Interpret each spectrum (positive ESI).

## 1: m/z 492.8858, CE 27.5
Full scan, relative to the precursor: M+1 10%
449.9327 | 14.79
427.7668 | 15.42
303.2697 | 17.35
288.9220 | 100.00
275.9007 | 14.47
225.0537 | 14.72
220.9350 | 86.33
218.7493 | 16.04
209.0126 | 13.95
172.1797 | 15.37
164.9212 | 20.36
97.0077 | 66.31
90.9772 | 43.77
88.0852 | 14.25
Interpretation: Likely inorganic or metal-containing ion. Eluted at 33.2 min.

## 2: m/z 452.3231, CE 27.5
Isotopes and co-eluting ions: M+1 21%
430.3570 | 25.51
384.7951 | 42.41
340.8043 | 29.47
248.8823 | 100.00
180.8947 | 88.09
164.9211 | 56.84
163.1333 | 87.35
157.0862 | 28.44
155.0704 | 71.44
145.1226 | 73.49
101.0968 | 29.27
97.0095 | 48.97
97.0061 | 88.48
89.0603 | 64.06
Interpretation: Ion formula probably C22H46NO8+. Some main peaks are unassigned, so the spectrum may be mixed. Eluted at 33.2 min.

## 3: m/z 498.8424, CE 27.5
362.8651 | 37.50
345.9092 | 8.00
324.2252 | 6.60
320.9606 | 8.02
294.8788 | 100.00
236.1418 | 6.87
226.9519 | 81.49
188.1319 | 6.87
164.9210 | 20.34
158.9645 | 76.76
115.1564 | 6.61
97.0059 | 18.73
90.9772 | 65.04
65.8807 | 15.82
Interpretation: Likely inorganic or metal-containing ion. The spectrum may be mixed. Eluted at 33.2 min.

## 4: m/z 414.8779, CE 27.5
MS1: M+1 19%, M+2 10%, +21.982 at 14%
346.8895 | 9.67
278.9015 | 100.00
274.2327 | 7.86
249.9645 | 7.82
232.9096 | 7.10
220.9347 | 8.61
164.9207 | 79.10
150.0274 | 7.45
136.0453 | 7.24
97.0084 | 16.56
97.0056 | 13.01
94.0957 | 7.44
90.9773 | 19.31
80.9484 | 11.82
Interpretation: Likely inorganic or metal-containing ion. Eluted at 33.2 min.

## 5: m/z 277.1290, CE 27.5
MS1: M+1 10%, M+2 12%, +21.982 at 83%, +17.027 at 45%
217.8043 | 4.62
217.1073 | 6.91 C10H17O5+ (C2H4O2 lost)
192.0671 | 3.99
164.9205 | 3.92
161.0424 | 3.54
157.0498 | 100.00 C7H9O4+
133.0497 | 10.41 C5H9O4+
129.0184 | 7.26 C5H5O4+
118.0996 | 4.97
107.0860 | 4.34 C8H11+
98.0259 | 4.03
97.0074 | 14.70
70.8869 | 4.35
55.9218 | 3.76
Interpretation: [M+H]+ of C12H20O7, probably Triethyl citrate, CCOC(=O)CC(O)(CC(=O)OCC)C(=O)OCC. Class: Carboxylic acids and derivatives. Eluted at 33.2 min.
Candidates for C12H20O7 [M+H]+, with the chance of each: Triethyl citrate, CCOC(=O)CC(O)(CC(=O)OCC)C(=O)OCC, p=0.83; not listed, p=0.17

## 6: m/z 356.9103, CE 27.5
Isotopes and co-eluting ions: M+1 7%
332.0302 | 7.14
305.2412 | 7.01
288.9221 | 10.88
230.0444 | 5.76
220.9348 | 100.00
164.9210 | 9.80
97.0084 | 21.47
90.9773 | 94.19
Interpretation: Likely inorganic or metal-containing ion. This scan alone may not settle the call. Eluted at 33.2 min.

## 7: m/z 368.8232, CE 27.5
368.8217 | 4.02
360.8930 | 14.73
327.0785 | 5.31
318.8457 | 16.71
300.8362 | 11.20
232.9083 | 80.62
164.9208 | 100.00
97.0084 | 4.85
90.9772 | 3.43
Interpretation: Likely inorganic or metal-containing ion. The spectrum may be mixed. Eluted at 33.2 min.

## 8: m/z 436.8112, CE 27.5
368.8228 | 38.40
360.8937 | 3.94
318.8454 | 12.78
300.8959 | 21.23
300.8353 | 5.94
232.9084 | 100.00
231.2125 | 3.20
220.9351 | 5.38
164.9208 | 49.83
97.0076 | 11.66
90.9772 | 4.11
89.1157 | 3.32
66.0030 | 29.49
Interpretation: Likely inorganic or metal-containing ion. The spectrum may be mixed. Eluted at 33.2 min.

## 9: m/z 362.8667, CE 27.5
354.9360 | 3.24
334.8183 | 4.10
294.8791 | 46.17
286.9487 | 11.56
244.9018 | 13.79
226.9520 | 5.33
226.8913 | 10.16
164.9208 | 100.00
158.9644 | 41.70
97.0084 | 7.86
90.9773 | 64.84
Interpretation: Likely inorganic or metal-containing ion. The spectrum may be mixed. Eluted at 33.2 min.

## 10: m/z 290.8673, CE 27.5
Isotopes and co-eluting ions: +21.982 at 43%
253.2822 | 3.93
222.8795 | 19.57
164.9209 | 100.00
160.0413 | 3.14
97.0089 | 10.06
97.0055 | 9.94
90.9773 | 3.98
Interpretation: Likely inorganic or metal-containing ion. Eluted at 33.3 min.

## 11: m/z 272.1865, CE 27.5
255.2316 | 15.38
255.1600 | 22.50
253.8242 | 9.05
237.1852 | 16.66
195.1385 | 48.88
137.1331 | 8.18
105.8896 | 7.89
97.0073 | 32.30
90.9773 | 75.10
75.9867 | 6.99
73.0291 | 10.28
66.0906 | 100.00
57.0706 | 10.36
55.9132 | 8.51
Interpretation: Small ions: 137.1331 C10H17+. The spectrum may be mixed. Eluted at 33.3 min.

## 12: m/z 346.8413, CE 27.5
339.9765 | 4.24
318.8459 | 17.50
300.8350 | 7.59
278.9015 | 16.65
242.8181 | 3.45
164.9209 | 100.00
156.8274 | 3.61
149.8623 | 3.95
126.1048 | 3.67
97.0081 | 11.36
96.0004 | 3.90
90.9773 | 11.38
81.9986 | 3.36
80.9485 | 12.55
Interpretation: Likely inorganic or metal-containing ion. The spectrum may be mixed. Eluted at 33.3 min.

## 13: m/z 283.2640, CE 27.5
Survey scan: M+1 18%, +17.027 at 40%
283.2638 | 100.00 C18H35O2+ precursor
149.1329 | 24.17 C11H17+
135.1171 | 21.44 C10H15+
123.1171 | 18.70 C9H15+
121.1016 | 21.98 C9H13+
109.1018 | 36.16 C8H13+
97.1017 | 17.61 C7H13+
97.0085 | 23.45
95.0862 | 62.26 C7H11+
89.0603 | 32.57
83.0862 | 26.10 C6H11+
81.0706 | 41.28 C6H9+
69.0706 | 20.10 C5H9+
66.0500 | 85.45
Interpretation: Likely formula C18H34O2 ([M+H]+, ion C18H35O2+). Eluted at 33.3 min.

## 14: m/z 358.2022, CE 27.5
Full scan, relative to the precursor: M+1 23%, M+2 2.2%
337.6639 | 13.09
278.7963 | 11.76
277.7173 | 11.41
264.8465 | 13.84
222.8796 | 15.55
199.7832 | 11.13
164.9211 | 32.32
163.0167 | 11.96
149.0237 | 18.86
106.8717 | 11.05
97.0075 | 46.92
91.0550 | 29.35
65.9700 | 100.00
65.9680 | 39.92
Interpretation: Ion formula probably C21H28NO4+. This scan alone may not settle the call. Some main peaks are unassigned, so the spectrum may be mixed. Eluted at 33.3 min.

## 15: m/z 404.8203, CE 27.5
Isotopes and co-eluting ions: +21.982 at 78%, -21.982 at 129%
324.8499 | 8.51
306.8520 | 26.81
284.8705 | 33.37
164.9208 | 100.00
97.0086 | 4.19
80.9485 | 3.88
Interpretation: Likely inorganic or metal-containing ion. Eluted at 33.3 min.

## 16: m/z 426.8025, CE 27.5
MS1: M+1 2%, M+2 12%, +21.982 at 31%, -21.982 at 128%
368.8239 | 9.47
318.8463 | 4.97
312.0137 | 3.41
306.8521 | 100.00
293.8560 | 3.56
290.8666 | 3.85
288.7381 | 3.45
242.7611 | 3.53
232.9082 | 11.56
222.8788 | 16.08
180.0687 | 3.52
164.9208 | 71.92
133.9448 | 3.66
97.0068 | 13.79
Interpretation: Likely inorganic or metal-containing ion. Eluted at 33.3 min.

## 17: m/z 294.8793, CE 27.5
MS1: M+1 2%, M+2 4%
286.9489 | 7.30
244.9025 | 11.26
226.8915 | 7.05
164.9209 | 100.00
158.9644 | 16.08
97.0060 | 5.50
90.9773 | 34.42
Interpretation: Likely inorganic or metal-containing ion. Eluted at 33.3 min.

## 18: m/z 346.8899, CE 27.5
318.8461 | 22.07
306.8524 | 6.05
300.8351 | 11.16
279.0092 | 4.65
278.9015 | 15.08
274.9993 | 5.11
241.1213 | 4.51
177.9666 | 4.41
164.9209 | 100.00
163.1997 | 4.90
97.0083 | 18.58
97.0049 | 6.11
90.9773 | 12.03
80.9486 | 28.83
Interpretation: Likely inorganic or metal-containing ion. The spectrum may be mixed. Eluted at 33.3 min.

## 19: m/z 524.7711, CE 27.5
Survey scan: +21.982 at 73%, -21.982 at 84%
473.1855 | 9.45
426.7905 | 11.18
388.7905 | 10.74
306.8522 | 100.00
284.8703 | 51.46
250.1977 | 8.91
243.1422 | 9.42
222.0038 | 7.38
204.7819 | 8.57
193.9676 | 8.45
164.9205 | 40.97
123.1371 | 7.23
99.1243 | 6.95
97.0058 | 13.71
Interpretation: Likely inorganic or metal-containing ion. Eluted at 33.3 min.

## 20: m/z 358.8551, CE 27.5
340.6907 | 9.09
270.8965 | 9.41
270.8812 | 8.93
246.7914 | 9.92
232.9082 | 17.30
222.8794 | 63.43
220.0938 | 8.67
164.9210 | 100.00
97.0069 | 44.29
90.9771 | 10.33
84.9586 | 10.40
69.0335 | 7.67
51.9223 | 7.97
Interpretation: Likely inorganic or metal-containing ion. The spectrum may be mixed. Eluted at 33.4 min.

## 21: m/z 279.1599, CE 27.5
279.1579 | 4.00 C16H23O4+ precursor
219.0575 | 5.20
209.0812 | 22.16 C11H13O4+ (C5H10 lost)
191.0706 | 15.06 C11H11O3+ (C5H12O lost)
167.0343 | 5.67 C8H7O4+
164.9208 | 69.63
149.0236 | 100.00 C8H5O3+
97.0086 | 4.50
95.0497 | 4.37 C6H7O+
87.0447 | 3.00
80.9486 | 25.67
57.0708 | 15.10 C4H9+
Interpretation: Ion formula probably C16H23O4+. Class: Benzene and substituted derivatives. This scan alone may not settle the call. The spectrum may be mixed. Eluted at 33.4 min.

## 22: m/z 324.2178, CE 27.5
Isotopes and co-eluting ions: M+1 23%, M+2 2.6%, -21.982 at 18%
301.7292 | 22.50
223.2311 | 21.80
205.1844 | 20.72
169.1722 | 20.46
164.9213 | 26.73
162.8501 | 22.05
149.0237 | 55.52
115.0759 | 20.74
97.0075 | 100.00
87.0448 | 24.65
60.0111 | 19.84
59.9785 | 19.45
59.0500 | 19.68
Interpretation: Composition C18H30NO4+; not identified further. This scan alone may not settle the call. Some main peaks are unassigned, so the spectrum may be mixed. Eluted at 33.4 min.

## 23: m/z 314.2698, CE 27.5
279.2325 | 55.91 C18H31O2+ (H2O + NH3 lost)
219.1582 | 8.91
164.9211 | 22.68
149.1330 | 9.22 C11H17+
149.0236 | 13.60
139.8500 | 8.26
97.0071 | 31.45
92.0583 | 32.28
91.0549 | 54.20 C7H7+
90.9988 | 7.25
71.0837 | 7.90
70.9399 | 8.76
70.9153 | 7.29
66.0462 | 100.00
Interpretation: A weak lead: FA 18:2;O, C18H32O3, [M+NH4]+. The spectrum may be mixed. Eluted at 33.4 min.

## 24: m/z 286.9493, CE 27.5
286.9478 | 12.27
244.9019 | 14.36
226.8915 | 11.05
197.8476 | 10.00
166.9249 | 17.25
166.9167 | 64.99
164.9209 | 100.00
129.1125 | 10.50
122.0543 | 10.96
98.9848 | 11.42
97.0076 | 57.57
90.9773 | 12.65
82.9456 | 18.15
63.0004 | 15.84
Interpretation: Likely inorganic or metal-containing ion. The spectrum may be mixed. Eluted at 33.4 min.

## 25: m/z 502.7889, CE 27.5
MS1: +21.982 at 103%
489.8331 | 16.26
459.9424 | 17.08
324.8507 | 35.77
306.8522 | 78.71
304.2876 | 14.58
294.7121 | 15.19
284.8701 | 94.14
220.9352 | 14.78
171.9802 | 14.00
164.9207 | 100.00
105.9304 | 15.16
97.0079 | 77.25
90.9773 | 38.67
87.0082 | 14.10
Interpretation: Likely inorganic or metal-containing ion. Eluted at 33.4 min.

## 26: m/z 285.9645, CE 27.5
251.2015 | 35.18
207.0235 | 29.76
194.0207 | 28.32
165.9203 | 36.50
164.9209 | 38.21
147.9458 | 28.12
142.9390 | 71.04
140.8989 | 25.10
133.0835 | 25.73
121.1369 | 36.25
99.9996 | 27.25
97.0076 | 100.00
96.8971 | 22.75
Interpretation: Likely inorganic or metal-containing ion. This scan alone may not settle the call. The spectrum may be mixed. Eluted at 33.4 min.

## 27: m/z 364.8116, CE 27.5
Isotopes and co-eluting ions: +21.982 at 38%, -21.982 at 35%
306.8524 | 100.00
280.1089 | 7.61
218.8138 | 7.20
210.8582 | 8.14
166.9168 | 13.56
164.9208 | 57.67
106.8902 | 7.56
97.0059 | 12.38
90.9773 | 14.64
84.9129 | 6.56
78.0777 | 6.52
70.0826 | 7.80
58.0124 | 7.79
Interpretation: Likely inorganic or metal-containing ion. Eluted at 33.4 min.

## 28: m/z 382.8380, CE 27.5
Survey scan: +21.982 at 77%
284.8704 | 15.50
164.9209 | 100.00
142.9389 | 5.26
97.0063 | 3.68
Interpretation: Likely inorganic or metal-containing ion. Eluted at 33.5 min.

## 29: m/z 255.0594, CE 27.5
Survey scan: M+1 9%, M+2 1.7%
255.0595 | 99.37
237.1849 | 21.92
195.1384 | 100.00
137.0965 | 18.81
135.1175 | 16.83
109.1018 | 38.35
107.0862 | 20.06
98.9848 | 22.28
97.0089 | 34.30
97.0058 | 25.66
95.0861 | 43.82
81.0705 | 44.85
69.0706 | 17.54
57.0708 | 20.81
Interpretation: Unknown. Eluted at 33.5 min.

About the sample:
Species: Homo sapiens
Mass spectrometer: Thermo Q Exactive Orbitrap
Study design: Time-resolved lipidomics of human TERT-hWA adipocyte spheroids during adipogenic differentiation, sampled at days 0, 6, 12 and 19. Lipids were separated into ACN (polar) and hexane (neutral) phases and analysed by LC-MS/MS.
This injection: strain: TERT-hWA; extract: ACN phase; material: Adipocyte spheroids; treatment: adipogenic differentiation cocktail; time: day 0; method: ACN phase; reversed phase C18; positive mode
Title: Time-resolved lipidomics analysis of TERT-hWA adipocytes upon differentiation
